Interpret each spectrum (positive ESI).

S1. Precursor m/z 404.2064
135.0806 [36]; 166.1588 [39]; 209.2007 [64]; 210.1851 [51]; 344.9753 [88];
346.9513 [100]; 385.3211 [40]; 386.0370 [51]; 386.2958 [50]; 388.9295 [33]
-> Ion formula probably C22H30NO6+. This scan alone may not settle the call. It comes off at 569 s.

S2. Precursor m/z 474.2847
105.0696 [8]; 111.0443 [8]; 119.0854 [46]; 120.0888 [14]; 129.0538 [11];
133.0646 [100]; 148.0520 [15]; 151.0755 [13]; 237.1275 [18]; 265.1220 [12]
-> Low-mass fragments fit 151.0755 C9H11O2+, 119.0854 C9H11+, 111.0443 C6H7O2+, 105.0696 C8H9+. It comes off at 572 s.

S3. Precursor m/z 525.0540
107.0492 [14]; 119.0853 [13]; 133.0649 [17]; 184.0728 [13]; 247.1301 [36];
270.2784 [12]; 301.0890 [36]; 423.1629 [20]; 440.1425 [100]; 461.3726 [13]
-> Low-mass fragments fit 119.0853 C9H11+, 107.0492 C7H7O+. It comes off at 574 s.

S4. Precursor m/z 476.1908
105.0701 [5] C8H9+; 106.0776 [7]; 118.0777 [12] C9H10+•; 119.0854 [100] C9H11+; 133.0646 [16] C9H9O+;
134.0724 [28] C9H10O+•; 135.0802 [10] C9H11O+; 180.0652 [6] C9H10NO3+; 238.0492 [6] C14H8NO3+
-> Ion formula probably C24H30NO9+. Another ion of the same compound would help confirm this. (p = 0.55). It comes off at 583 s.

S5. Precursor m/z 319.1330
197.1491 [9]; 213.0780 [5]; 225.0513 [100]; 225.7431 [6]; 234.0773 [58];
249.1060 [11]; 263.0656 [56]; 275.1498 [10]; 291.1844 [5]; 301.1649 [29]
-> Ion formula probably C21H19O3+. This scan alone may not settle the call. Much of the strong signal is not assigned to this ion. It comes off at 585 s.

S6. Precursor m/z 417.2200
119.0854 [100] C9H11+; 120.0888 [68]; 121.0921 [17]
-> Ion formula probably C23H33N2O3S+. This scan alone may not settle the call. (p = 0.75). It comes off at 598 s.

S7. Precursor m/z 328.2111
98.9842 [6]; 139.0389 [17] C7H7O3+; 181.0494 [82]; 199.0599 [100] C9H11O5+; 209.1169 [34] C12H17O3+;
255.1220 [5] C13H19O5+ (loss of C4H11N); 265.1795 [13] C16H25O3+ (loss of CH5NO2); 293.1735 [4] C17H25O4+ (loss of H2O + NH3); 311.1842 [5] C17H27O5+ (loss of NH3)
-> Ion C17H30NO5+, likely [M+NH4]+ of C17H26O5; structure open. (p = 0.85). It comes off at 606 s.

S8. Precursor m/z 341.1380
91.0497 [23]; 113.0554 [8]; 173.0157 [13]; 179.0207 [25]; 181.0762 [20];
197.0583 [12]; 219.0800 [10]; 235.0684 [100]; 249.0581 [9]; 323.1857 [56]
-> Ion formula probably C20H21O5+. This scan alone may not settle the call. Much of the strong signal is not assigned to this ion. It comes off at 619 s.

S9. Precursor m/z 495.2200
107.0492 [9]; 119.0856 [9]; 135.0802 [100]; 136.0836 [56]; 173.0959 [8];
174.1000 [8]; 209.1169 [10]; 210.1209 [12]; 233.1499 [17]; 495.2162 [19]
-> Low-mass fragments fit 135.0802 C9H11O+, 119.0856 C9H11+, 107.0492 C7H7O+. It comes off at 620 s.

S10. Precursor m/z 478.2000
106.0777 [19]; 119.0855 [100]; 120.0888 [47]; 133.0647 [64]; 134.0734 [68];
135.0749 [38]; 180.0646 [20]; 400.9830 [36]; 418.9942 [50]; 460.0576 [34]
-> Low-mass fragments fit 119.0855 C9H11+. It comes off at 621 s.

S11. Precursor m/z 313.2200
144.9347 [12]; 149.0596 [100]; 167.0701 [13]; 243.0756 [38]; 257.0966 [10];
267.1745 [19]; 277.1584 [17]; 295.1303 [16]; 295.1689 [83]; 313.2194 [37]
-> Not annotated. It comes off at 623 s.

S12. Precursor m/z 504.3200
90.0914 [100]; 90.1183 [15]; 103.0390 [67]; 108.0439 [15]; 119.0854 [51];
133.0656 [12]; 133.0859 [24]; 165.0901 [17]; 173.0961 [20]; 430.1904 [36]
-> Low-mass fragments fit 133.0859 C6H13O3+, 119.0854 C9H11+, 103.0390 C4H7O3+, 90.0914 C4H12NO+. Often a marker: 133.0859 (polyethylene glycol unit); isomers are possible. It comes off at 635 s.

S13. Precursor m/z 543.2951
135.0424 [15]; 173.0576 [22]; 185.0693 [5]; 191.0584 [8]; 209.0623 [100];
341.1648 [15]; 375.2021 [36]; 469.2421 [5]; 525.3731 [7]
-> Ion formula probably C31H43O8+. This scan alone may not settle the call. Much of the strong signal is not assigned to this ion. It comes off at 658 s.

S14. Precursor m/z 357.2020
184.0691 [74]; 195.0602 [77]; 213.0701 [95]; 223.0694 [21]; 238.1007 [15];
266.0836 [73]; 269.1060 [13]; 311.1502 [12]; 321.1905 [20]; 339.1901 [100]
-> Ranked ion formulas (unconfirmed): C23H27F2O+, score 0.12. It comes off at 669 s.

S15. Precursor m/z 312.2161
123.0439 [17] C7H7O2+; 142.9387 [6]; 165.0544 [100] C9H9O3+; 165.1269 [10] C11H17O+; 183.0650 [28] C9H11O4+;
203.1063 [5]; 239.1281 [6] C13H19O4+ (loss of C4H11N); 249.1845 [6] C16H25O2+ (loss of CH5NO2); 259.1680 [5] C17H23O2+ (loss of 2 H2O + NH3); 267.1952 [30] C16H27O3+ (loss of CH3NO)
-> Ion C17H30NO4+, likely [M+NH4]+ of C17H26O4; structure open. (p = 0.88). It comes off at 675 s.

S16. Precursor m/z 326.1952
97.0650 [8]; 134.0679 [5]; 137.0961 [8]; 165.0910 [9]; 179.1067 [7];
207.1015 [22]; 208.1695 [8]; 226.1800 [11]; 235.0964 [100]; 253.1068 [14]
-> Ion formula probably C17H28NO5+. This scan alone may not settle the call. It comes off at 677 s.

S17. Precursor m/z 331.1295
101.0598 [8] C5H9O2+; 175.0156 [79] C6H8O4P+; 227.0468 [7] C10H12O4P+; 231.0782 [21] C10H16O4P+; 275.0679 [23] C11H16O6P+ (loss of C4H8);
331.1300 [100] C15H24O6P+ (precursor)
-> Ion formula probably C15H24O6P+. (p = 0.50). It comes off at 680 s.
Possible structures for C15H23O6P [M+H]+ (probability): CCCCOP(=O)(OCC1(CO)COC1)Oc1ccccc1 (in silico) 0.15 | not listed 0.85

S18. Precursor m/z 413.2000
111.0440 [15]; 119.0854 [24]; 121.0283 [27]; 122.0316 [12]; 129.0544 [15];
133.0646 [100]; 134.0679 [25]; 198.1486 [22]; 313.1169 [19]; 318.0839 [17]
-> Low-mass fragments fit 129.0544 C6H9O3+, 119.0854 C9H11+, 111.0440 C6H7O2+. It comes off at 686 s.

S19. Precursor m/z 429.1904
119.0854 [64] C9H11+; 133.0646 [95] C9H9O+; 133.1010 [100] C10H13+; 285.1227 [5]; 319.2235 [14];
355.2002 [35]; 359.0275 [6]
-> Ion formula probably C24H29O7+. (p = 0.64). It comes off at 693 s.

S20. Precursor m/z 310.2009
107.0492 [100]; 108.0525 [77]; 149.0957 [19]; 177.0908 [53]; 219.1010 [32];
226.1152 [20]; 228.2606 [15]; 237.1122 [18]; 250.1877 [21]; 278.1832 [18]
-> Ion C17H28NO4+, likely [M+NH4]+ of C17H24O4; structure open. It comes off at 695 s.

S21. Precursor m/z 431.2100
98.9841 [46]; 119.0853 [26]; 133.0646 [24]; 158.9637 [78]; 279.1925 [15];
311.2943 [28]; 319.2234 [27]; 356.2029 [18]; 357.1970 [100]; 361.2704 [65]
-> Low-mass fragments fit 119.0853 C9H11+. It comes off at 696 s.

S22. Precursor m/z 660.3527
101.0595 [6] C5H9O2+; 135.0803 [100] C9H11O+; 173.0960 [49] C12H13O+; 191.1066 [81] C12H15O2+; 209.1169 [92] C12H17O3+;
325.1801 [31] C21H25O3+; 475.2482 [26] C30H35O5+; 493.2574 [30] C30H37O6+
-> [M+NH4]+ of C39H46O8, probably CC(C)(c1ccc(OCC(O)CO)cc1)c1ccc(OCC(O)COc2ccc(C(C)(C)c3ccc(OCC4CO4)cc3)cc2)cc1. (p = 0.77). It comes off at 700 s.
Possible structures for C39H46O8 [M+NH4]+ (probability): CC(C)(c1ccc(OCC(O)CO)cc1)c1ccc(OCC(O)COc2ccc(C(C)(C)c3ccc(OCC4CO4)cc3)cc2)cc1 0.77 | not listed 0.23

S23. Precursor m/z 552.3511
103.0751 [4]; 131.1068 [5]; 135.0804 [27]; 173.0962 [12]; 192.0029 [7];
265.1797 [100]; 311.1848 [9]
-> Low-mass fragments fit 135.0804 C9H11O+, 131.1068 C7H15O2+. It comes off at 703 s.

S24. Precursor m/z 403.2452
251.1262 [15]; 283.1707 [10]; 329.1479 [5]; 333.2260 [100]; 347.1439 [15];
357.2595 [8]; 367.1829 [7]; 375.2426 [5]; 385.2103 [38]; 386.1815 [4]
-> Ion formula probably C22H36NaO5+. Another ion of the same compound would help confirm this. Much of the strong signal is not assigned to this ion. It comes off at 725 s.

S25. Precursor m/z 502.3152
103.0392 [33] C4H7O3+; 119.0854 [44] C9H11+; 121.0285 [64] C7H5O2+; 121.0652 [49] C8H9O+; 131.0704 [25] C6H11O3+;
133.0649 [19] C9H9O+; 133.0859 [100]; 165.0908 [40] C10H13O2+; 177.1110 [20]; 221.1178 [42] C13H17O3+
-> Ion formula probably C29H44NO6+. (p = 0.79). It comes off at 732 s.

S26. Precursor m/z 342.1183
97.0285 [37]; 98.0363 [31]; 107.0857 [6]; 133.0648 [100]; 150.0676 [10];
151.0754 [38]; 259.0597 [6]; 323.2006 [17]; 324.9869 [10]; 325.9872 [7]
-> Ranked ion formulas (unconfirmed): C15H20NO8+, score 0.53; C16H24NO3S2+, score 0.11. If C15H20NO8+: assigned ions: 259.0597 C14H11O5+, 151.0754 C9H11O2+, 133.0648 C9H9O+, 107.0857 C8H11+, 97.0285 C5H5O2+. It comes off at 735 s.

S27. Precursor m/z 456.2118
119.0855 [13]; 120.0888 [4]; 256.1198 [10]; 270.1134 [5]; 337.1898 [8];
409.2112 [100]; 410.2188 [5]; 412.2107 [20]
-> Ranked ion formulas (unconfirmed): C24H30N3O6+, score 0.77. The first would be C24H29N3O6 as [M+H]+. If C24H30N3O6+: fragment formulas: 337.1898 C21H25N2O2+, 270.1134 C16H16NO3+, 119.0855 C9H11+. It comes off at 737 s.

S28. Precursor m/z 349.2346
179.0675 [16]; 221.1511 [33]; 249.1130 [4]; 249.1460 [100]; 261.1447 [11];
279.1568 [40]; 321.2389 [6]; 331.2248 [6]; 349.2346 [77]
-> Ranked ion formulas (unconfirmed): C19H34NaO4+, score 0.34. It comes off at 741 s.

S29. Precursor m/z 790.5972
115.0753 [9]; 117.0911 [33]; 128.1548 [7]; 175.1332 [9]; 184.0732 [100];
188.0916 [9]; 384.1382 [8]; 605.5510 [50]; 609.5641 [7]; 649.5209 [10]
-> Low-mass fragments fit 117.0911 C6H13O2+, 115.0753 C6H11O2+. It comes off at 743 s.

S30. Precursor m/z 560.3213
101.0597 [12] C5H9O2+; 111.0441 [44] C6H7O2+; 119.0854 [7] C9H11+; 129.0546 [37] C6H9O3+; 173.0961 [65] C12H13O+;
185.0808 [21] C9H13O4+; 185.1172 [16] C10H17O3+; 191.1067 [100] C12H15O2+; 305.1536 [6] C21H21O2+; 323.1638 [6] C21H23O3+
-> Ion C31H46NO8+, likely [M+NH4]+ of C31H42O8; structure open. (p = 0.72). It comes off at 750 s.

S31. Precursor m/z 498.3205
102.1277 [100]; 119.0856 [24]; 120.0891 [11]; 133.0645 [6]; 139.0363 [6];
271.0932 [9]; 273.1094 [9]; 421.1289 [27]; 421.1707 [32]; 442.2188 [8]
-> Low-mass fragments fit 119.0856 C9H11+, 102.1277 C6H16N+. It comes off at 754 s.

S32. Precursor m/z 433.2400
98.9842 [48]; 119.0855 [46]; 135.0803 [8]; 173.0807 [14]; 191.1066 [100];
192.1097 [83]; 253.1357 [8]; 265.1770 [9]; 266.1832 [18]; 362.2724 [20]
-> Ion formula probably C24H34NO6+. What was isolated is the M+1 isotope of that ion. It comes off at 755 s.

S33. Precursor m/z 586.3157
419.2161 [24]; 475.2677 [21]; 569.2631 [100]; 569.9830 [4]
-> Ion formula C36H44NO6+; adduct and structure open. This scan alone may not settle the call. Much of the strong signal is not assigned to this ion. It comes off at 758 s.

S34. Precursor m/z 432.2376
173.0806 [8] C8H13O4+; 191.1066 [100] C12H15O2+; 191.1427 [10] C13H19O+; 206.1670 [8]; 233.1506 [16];
265.1798 [13] C16H25O3+; 279.1931 [18]; 361.2711 [30]; 362.2730 [10]; 371.1611 [11]
-> Tentatively CC(C)(c1ccc(OCC(O)COCC2CO2)cc1)c1ccc(OCC2CO2)cc1 or a related isomer (C24H30O6, [M+NH4]+). (p = 0.51). It comes off at 759 s.
Possible structures for C24H30O6 [M+NH4]+ (probability): CC(C)(c1ccc(OCC(O)COCC2CO2)cc1)c1ccc(OCC2CO2)cc1 0.13 | not listed 0.87

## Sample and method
Organism or sample type: Homo sapiens
Mass spectrometer: LTQ Orbitrap Velos
Preparation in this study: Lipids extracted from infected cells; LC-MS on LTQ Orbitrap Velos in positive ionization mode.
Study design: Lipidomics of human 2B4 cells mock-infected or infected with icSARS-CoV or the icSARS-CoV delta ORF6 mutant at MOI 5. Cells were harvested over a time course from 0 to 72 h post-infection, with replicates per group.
Material: cells
Dose: MOI 5
Method: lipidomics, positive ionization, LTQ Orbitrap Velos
Treatment: mock infection
Strain: 2B4
Time: 12 h post-infection
Project: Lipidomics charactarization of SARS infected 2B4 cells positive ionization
Tags: proteomics
